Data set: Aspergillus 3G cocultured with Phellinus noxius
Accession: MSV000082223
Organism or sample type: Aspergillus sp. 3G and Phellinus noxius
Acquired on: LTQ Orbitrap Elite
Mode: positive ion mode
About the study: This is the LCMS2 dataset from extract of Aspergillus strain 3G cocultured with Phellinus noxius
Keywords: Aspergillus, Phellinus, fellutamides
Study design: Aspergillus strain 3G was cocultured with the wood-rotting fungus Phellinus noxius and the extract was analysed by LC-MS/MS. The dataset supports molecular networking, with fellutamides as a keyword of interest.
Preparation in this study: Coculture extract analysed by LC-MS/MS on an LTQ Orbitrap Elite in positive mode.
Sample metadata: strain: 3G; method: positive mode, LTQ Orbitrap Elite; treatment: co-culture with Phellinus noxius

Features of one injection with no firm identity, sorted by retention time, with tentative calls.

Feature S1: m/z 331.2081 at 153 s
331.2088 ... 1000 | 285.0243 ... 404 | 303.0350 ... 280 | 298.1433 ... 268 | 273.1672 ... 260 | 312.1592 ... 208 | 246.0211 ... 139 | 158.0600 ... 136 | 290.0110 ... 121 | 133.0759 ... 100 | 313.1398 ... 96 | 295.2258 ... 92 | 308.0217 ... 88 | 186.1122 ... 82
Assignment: No formula scored well. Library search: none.

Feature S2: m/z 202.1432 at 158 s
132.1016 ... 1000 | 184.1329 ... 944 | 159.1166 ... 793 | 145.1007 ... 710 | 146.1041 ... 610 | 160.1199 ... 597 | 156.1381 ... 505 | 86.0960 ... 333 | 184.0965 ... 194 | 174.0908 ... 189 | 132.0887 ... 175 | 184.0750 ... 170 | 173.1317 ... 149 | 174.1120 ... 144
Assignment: C10H20NO3+; most likely C10H19NO3 as [M+H]+. No structure assigned. Much of the strong signal is not assigned to this ion.

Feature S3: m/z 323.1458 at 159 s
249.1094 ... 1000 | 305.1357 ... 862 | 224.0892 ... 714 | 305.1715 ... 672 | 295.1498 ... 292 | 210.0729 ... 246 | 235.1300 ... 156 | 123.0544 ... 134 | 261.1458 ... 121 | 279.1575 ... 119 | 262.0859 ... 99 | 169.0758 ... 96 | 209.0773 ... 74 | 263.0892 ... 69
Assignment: Precursor loses H2O to 305.1357, CO2 to 279.1575. No formula scored well. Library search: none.

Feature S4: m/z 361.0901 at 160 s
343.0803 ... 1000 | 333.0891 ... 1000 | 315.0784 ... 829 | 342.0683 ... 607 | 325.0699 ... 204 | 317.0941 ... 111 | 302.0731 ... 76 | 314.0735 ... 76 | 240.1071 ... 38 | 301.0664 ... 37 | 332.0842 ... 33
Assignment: Best ion formula, uncertain: C18H17O8+. Much of the strong signal is not assigned to this ion.

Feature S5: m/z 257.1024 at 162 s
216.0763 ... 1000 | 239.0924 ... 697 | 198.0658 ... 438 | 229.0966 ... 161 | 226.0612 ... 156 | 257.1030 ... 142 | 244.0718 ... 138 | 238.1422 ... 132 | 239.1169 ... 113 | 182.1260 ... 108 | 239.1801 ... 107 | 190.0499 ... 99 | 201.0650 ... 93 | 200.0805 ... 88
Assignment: Best ion formula, uncertain: C13H13N4O2+.
Fragment ions: 198.0658: C11H8N3O+; 201.0650: C11H9N2O2+; 216.0763: C11H10N3O2+; 226.0612: C12H8N3O2+; 239.0924: C13H11N4O+; 257.1030: C13H13N4O2+ (precursor)

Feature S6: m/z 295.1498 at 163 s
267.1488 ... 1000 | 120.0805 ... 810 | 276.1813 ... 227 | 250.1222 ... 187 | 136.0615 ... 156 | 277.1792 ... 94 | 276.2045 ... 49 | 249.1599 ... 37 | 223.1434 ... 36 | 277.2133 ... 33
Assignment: Low-mass fragments fit 136.0615 C5H6N5+. Possible markers: 136.0615 (protonated adenine). No formula scored well. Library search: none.

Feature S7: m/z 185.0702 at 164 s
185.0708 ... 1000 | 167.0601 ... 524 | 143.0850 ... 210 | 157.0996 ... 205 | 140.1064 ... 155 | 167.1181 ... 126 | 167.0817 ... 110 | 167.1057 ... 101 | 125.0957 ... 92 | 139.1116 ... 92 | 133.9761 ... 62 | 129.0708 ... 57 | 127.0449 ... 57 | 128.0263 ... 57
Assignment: Best ion formula, uncertain: C11H9N2O+.

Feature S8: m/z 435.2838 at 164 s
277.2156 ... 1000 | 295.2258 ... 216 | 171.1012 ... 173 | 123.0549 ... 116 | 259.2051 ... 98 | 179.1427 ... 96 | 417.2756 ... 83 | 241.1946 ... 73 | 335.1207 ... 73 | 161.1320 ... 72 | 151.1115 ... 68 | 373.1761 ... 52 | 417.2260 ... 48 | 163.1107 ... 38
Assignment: Formula candidates: C24H39N2O5+, score 0.52. Assuming C24H39N2O5+: main product ions: 295.2258 C18H31O3+, 277.2156 C18H29O2+, 259.2051 C18H27O+, 241.1946 C18H25+, 179.1427 C12H19O+, 171.1012 C9H15O3+, 161.1320 C12H17+, 151.1115 C10H15O+, 123.0549 C6H7N2O+. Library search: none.

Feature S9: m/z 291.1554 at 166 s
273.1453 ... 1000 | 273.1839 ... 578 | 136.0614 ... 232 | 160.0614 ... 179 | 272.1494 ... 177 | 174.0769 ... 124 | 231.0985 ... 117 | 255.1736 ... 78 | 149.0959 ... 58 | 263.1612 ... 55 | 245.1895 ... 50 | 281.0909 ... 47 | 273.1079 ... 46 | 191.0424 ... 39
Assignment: Precursor loses H2O to 273.1453. Low-mass fragments fit 174.0769 C8H8N5+, 160.0614 C7H6N5+, 149.0959 C10H13O+, 136.0614 C5H6N5+. Possible markers: 136.0614 (protonated adenine). No formula scored well. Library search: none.

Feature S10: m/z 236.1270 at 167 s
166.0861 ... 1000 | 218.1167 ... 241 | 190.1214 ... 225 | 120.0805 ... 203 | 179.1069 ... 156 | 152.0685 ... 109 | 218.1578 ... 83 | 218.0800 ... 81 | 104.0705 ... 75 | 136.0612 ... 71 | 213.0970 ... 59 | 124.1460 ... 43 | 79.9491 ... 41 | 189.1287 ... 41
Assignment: Best ion formula, uncertain: C13H18NO3+. Likely class: Carboxylic acids and derivatives.
Possible structures for C13H17NO3 [M+H]+ (probability): 29% 2-(2-methylpropanoylamino)-3-phenylpropanoic acid, CC(C)C(=O)NC(Cc1ccccc1)C(=O)O; 16% Phe-C4:0, CCCC(=O)NC(Cc1ccccc1)C(=O)O; 55% none of these
Fragment ions: 104.0705: C4H10NO2+; 120.0805: C8H10N+; 166.0861: C9H12NO2+; 179.1069: C11H15O2+; 190.1214: C12H16NO+; 218.1167: C13H16NO2+

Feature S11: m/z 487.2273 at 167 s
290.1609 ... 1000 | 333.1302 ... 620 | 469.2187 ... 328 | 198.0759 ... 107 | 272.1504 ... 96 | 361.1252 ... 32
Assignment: Best ion formula, uncertain: C23H31N6O6+.
Fragment ions: 198.0759: C9H12NO4+; 272.1504: C14H18N5O+; 290.1609: C14H20N5O2+; 333.1302: C14H17N6O4+; 469.2187: C23H29N6O5+

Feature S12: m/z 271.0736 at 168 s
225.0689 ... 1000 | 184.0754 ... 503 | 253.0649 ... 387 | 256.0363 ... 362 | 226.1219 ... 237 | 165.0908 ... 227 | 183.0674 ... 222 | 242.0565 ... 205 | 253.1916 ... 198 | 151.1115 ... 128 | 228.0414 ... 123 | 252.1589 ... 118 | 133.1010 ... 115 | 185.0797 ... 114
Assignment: Precursor loses H2O to 253.0649, CH2O2 to 225.0689. Low-mass fragments fit 165.0908 C10H13O2+, 151.1115 C10H15O+, 133.1010 C10H13+. No formula scored well. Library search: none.

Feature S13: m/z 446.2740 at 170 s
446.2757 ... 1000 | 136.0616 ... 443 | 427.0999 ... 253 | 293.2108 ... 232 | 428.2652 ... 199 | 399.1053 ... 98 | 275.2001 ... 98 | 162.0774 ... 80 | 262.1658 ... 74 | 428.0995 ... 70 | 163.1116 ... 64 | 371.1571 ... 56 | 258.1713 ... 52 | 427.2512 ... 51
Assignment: Best ion formula, uncertain: C23H36N5O4+.
Fragment ions: 136.0616: C5H6N5+; 162.0774: C7H8N5+; 163.1116: C11H15O+; 258.1713: C14H20N5+; 262.1658: C13H20N5O+; 275.2001: C18H27O2+; 293.2108: C18H29O3+; 428.2652: C23H34N5O3+; 446.2757: C23H36N5O4+ (precursor)

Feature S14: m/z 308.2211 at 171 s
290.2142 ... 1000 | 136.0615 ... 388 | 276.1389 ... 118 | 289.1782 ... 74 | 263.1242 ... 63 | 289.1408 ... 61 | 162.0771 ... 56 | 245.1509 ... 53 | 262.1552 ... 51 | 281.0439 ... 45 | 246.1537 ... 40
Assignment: No formula scored well. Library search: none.

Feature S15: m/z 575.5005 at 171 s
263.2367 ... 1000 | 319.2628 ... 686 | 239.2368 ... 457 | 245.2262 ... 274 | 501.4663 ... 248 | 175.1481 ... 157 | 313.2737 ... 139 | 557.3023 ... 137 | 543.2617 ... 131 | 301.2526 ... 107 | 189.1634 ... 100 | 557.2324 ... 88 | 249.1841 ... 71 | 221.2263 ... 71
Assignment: Best ion formula, uncertain: C37H67O4+.
Fragment ions: 175.1481: C13H19+; 189.1634: C14H21+; 221.2263: C16H29+; 239.2368: C16H31O+; 245.2262: C18H29+; 249.1841: C16H25O2+; 263.2367: C18H31O+; 301.2526: C21H33O+; 313.2737: C19H37O3+; 319.2628: C21H35O2+; 501.4663: C34H61O2+

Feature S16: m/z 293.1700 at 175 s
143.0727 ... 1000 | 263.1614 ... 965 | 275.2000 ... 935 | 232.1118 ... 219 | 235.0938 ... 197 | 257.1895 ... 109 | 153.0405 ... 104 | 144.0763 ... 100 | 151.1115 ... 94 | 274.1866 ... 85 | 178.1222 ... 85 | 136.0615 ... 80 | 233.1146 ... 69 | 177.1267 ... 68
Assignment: Precursor loses CH2O to 263.1614. Low-mass fragments fit 136.0615 C5H6N5+. No formula scored well. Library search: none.

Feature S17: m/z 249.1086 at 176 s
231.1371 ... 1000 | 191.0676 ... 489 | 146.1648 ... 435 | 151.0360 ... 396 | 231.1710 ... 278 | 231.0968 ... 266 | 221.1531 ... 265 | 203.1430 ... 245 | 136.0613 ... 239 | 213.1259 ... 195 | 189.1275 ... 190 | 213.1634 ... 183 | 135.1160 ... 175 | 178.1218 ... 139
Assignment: Best ion formula, uncertain: C12H18NaO4+. The call may need more than this one scan. Much of the strong signal is not assigned to this ion.

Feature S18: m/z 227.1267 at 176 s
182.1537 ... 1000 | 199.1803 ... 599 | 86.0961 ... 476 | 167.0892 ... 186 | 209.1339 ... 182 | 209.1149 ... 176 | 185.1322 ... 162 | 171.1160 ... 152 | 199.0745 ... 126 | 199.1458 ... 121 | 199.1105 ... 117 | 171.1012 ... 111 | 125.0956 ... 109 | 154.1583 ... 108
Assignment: Low-mass fragments fit 171.1012 C9H15O3+, 125.0956 C8H13O+, 86.0961 C5H12N+. Possible markers: 86.0961 (leucine or isoleucine immonium). No formula scored well. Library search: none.

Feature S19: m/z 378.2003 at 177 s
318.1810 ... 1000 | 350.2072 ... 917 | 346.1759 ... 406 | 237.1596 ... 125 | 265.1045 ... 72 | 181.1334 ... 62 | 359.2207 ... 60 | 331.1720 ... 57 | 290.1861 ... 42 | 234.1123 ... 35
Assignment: Best ion formula, uncertain: C19H28N3O5+.
Fragment ions: 181.1334: C10H17N2O+; 237.1596: C13H21N2O2+; 290.1861: C16H24N3O2+; 318.1810: C17H24N3O3+; 346.1759: C18H24N3O4+; 350.2072: C18H28N3O4+

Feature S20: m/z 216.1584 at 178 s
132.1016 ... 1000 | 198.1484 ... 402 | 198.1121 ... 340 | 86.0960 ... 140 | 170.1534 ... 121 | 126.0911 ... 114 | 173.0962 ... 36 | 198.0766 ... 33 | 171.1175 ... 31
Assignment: C11H22NO3+; most likely C11H21NO3 as [M+H]+. No structure assigned.
Fragment ions: 86.0960: C5H12N+; 126.0911: C7H12NO+; 132.1016: C6H14NO2+; 170.1534: C10H20NO+; 198.1484: C11H20NO2+

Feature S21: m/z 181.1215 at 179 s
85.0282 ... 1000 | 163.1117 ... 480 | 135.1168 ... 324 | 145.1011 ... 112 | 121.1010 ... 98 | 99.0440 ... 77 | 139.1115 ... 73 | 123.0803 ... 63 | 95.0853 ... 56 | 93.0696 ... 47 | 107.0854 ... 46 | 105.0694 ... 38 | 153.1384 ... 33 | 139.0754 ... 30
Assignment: Best ion formula, uncertain: C11H17O2+. The call may need more than this one scan.
Fragment ions: 85.0282: C4H5O2+; 93.0696: C7H9+; 95.0853: C7H11+; 99.0440: C5H7O2+; 107.0854: C8H11+; 121.1010: C9H13+; 123.0803: C8H11O+; 135.1168: C10H15+; 139.1115: C9H15O+; 145.1011: C11H13+; 163.1117: C11H15O+

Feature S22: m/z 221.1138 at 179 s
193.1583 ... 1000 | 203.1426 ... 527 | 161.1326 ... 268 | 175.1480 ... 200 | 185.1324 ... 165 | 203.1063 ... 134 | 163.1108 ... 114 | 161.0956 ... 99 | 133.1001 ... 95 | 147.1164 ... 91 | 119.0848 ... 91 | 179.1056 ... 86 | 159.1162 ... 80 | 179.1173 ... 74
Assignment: Best ion formula, uncertain: C11H18NaO3+. This ion alone may not settle the call. Much of the strong signal is not assigned to this ion.

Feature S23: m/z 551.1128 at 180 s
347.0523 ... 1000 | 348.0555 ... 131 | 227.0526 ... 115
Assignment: Formula candidates: C24H27N2O9S2+, score 0.45; C15H29N4O14P2+, score 0.28. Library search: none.

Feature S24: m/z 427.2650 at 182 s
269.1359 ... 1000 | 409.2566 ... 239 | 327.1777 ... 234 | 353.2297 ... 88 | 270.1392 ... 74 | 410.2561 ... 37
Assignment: Best ion formula, uncertain: C21H40NaO7+.
Fragment ions: 269.1359: C12H22NaO5+; 327.1777: C15H28NaO6+; 353.2297: C18H34NaO5+; 409.2566: C21H38NaO6+

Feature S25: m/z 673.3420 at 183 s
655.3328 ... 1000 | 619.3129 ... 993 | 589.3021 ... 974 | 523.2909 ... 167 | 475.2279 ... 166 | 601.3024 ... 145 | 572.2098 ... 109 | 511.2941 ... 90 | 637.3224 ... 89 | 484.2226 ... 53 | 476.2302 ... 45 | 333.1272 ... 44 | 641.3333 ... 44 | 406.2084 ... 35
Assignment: Precursor loses H2O to 655.3328, 3 H2O to 619.3129. Formula candidates: C40H47F2N2O5+, score 0.74; C37H50N2NaO8+, score 0.13. Top candidate: [M+H]+ of C40H46F2N2O5. Assuming C40H47F2N2O5+: fragments: 655.3328 C40H45F2N2O4+, 637.3224 C40H43F2N2O3+, 619.3129 C40H41F2N2O2+, 601.3024 C40H39F2N2O+, 589.3021 C39H39F2N2O+, 523.2909 C35H37F2N2+. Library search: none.

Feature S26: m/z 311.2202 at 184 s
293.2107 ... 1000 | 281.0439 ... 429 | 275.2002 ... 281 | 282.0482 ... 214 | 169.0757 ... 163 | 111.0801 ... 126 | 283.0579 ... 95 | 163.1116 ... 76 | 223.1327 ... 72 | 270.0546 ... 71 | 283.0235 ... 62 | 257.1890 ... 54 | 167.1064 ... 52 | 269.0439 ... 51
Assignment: C18H31O4+; most likely C18H30O4 as [M+H]+. No structure assigned.
Fragment ions: 111.0801: C7H11O+; 163.1116: C11H15O+; 167.1064: C10H15O2+; 223.1327: C13H19O3+; 257.1890: C18H25O+; 275.2002: C18H27O2+; 293.2107: C18H29O3+

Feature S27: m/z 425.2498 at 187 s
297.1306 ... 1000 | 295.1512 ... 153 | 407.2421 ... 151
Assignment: Formula candidates: C21H38NaO7+, score 0.13. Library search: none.

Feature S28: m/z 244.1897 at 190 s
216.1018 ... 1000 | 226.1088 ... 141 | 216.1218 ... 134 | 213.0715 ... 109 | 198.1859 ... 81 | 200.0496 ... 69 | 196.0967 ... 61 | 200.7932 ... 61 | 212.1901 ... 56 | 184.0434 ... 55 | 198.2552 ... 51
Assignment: Best ion formula, uncertain: C13H26NO3+. Much of the strong signal is not assigned to this ion.

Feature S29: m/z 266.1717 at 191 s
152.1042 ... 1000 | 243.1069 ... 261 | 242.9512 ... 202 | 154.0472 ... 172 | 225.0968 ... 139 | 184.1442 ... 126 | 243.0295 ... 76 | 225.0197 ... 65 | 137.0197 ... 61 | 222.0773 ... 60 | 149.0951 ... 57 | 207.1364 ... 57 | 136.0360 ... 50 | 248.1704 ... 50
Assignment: Best ion formula, uncertain: C13H25NNaO3+. This ion alone may not settle the call.
Fragment ions: 136.0360: C5H7NNaO2+; 137.0197: C5H6NaO3+; 149.0951: C10H13O+; 152.1042: C7H15NNaO+; 154.0472: C5H9NNaO3+
